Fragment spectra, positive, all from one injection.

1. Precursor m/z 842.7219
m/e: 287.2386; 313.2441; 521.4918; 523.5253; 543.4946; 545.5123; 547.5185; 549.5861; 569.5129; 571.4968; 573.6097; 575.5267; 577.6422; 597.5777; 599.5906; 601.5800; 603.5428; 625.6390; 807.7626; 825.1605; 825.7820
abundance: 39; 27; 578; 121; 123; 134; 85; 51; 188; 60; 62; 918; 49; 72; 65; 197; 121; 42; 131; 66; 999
ion: -; -; C34H65O3+; C38H67+; -; C33H69O5+; -; -; C35H69O5+; -; -; -; -; -; -; C40H75NO2+•; -; -; -; -; -
Tentative composition C53H96NO6+. Estimated probability 0.56. Observed at 26.6 min.

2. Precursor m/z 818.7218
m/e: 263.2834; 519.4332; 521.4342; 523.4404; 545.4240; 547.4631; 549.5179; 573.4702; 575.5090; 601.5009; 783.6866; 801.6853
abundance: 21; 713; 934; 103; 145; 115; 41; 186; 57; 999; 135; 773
Ion formula C51H96NO6+; adduct and structure open. Observed at 26.8 min.

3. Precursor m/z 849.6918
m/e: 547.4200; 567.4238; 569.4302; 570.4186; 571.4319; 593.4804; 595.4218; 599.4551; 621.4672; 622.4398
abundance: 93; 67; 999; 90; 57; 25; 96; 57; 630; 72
Ion formula C53H94NaO6+; adduct and structure open. This scan alone may not settle the call. Observed at 26.8 min.

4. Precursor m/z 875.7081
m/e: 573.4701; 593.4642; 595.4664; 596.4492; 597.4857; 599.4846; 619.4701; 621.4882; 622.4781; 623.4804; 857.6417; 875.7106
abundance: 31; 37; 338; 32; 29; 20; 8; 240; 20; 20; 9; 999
Tentative composition C55H96NaO6+. This scan alone may not settle the call. Observed at 26.8 min.

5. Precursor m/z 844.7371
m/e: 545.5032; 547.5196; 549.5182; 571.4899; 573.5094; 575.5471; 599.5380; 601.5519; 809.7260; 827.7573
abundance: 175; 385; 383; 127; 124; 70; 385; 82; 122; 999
Tentative composition C53H98NO6+. Much of the strong signal is not assigned to this ion. Observed at 26.9 min.

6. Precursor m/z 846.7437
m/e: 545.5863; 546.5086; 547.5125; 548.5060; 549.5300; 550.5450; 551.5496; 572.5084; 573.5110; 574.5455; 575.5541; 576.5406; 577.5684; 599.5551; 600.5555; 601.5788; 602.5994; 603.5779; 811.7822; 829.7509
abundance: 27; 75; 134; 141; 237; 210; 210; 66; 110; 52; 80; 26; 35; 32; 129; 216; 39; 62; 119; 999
Tentative composition C53H98NO6+. What was isolated is the M+2 isotope of that ion. Observed at 26.9 min.

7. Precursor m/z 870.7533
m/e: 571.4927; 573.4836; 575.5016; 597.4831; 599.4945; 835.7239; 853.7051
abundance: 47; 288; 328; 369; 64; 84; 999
Ion formula C55H100NO6+; adduct and structure open. Much of the strong signal is not assigned to this ion. Observed at 26.9 min.

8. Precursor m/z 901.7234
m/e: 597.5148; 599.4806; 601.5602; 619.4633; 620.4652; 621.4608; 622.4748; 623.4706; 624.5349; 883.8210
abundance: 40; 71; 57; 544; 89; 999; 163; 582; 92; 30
Ion formula C57H98NaO6+; adduct and structure open. This scan alone may not settle the call. Observed at 27.0 min.

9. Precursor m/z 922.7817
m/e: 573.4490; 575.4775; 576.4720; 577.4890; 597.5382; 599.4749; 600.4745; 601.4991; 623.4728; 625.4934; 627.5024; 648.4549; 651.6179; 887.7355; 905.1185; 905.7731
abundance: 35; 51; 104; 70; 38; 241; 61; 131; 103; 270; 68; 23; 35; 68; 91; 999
Ion formula C59H104NO6+; adduct and structure open. This scan alone may not settle the call. Much of the strong signal is not assigned to this ion. Observed at 27.0 min.

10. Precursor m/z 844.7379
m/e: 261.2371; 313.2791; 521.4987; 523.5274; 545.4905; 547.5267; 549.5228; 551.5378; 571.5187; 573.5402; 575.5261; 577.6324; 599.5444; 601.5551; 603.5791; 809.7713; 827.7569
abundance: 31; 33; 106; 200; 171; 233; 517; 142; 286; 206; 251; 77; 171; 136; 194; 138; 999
Tentative composition C53H98NO6+. Observed at 27.0 min.

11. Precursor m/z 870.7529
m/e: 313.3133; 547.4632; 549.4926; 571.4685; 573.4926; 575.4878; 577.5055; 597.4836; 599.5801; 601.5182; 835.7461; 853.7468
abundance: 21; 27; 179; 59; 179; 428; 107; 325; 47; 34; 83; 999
Ion formula C55H100NO6+; adduct and structure open. Observed at 27.0 min.

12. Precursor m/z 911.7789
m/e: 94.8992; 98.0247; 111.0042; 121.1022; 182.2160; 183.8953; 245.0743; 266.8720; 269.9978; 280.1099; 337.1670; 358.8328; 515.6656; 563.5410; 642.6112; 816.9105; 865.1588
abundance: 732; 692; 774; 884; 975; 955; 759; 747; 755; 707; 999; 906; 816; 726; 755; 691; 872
Tentative composition C57H103N2O6+. Another ion of the same compound would help confirm this. Observed at 27.0 min.

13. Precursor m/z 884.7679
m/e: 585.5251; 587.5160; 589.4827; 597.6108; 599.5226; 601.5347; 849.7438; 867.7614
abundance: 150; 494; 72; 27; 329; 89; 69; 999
Ion formula C56H102NO6+; adduct and structure open. This scan alone may not settle the call. Observed at 27.0 min.

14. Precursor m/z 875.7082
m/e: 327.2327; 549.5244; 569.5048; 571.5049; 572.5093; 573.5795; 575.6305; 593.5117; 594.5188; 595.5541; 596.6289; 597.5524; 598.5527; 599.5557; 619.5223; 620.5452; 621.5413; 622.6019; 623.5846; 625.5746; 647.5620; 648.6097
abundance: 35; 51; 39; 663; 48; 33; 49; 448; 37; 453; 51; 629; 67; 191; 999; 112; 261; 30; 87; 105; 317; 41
Ion formula C55H96NaO6+; adduct and structure open. This scan alone may not settle the call. Observed at 27.1 min.

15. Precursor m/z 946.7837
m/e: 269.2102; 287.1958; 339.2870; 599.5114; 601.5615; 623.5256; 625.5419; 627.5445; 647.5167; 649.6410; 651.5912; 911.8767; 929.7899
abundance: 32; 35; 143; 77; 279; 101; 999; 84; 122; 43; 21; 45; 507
ion: -; -; -; -; -; C38H71O6+; C38H73O6+; -; -; -; -; -; -
Tentative composition C61H104NO6+. Class: Glycerolipids. Estimated probability 0.81. Observed at 27.1 min.

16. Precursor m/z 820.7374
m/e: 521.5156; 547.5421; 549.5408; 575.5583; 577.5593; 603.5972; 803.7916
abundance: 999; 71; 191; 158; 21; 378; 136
Ion formula C51H98NO6+; adduct and structure open. Class: Glycerolipids. This scan alone may not settle the call. Estimated probability 0.93. Observed at 27.1 min.

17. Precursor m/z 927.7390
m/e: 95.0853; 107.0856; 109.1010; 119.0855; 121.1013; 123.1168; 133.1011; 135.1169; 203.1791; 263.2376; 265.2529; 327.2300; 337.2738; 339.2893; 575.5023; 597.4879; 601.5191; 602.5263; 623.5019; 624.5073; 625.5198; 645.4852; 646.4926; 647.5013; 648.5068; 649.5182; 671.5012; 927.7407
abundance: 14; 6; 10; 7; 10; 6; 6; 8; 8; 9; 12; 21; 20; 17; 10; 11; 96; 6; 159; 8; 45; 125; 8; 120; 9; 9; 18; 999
ion: C7H11+; -; C8H13+; C9H11+; C9H13+; -; -; C10H15+; C15H23+; C18H31O+; C18H33O+; C20H32NaO2+; C21H37O3+; C21H39O3+; -; C39H65O4+; C39H69O4+; -; -; -; C41H69O4+; -; -; -; -; -; C43H68NaO4+; C59H100NaO6+ precursor
Tentative composition C59H100NaO6+. Observed at 27.2 min.

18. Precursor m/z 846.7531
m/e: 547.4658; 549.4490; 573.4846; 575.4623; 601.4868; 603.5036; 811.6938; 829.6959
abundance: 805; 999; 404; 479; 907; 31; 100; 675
Tentative composition C53H100NO6+. Observed at 27.2 min.

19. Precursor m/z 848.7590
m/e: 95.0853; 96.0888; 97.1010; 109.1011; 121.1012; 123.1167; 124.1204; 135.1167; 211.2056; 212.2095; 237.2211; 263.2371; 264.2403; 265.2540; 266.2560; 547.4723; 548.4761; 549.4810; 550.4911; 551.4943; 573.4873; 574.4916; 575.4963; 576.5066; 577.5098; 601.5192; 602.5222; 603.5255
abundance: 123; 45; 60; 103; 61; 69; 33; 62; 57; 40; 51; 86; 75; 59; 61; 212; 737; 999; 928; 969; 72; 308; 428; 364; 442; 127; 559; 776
Ion formula C53H100NO6+; adduct and structure open. What was isolated is the M+2 isotope of that ion. Observed at 27.2 min.

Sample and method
Sample origin: Homo sapiens
Acquired on: LTQ Velos ETD
Clinical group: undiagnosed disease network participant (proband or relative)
Material: blood plasma
Method: LC-MS/MS lipidomics positive mode
Title: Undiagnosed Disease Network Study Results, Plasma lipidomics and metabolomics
